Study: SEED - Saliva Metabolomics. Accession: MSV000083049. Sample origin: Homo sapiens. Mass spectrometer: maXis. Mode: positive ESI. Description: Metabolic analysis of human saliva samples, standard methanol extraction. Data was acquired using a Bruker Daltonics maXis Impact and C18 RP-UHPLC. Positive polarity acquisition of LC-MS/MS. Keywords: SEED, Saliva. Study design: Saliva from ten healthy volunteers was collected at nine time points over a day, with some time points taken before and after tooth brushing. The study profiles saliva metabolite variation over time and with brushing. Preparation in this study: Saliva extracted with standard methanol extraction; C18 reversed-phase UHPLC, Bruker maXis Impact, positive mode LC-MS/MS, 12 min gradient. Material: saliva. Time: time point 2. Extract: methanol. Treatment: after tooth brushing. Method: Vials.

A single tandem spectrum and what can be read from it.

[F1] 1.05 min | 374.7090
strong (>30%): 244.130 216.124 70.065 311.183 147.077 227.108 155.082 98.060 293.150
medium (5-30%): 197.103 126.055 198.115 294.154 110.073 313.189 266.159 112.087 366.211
By mass alone: 70.065 C4H8N+. Formula: undetermined. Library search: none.
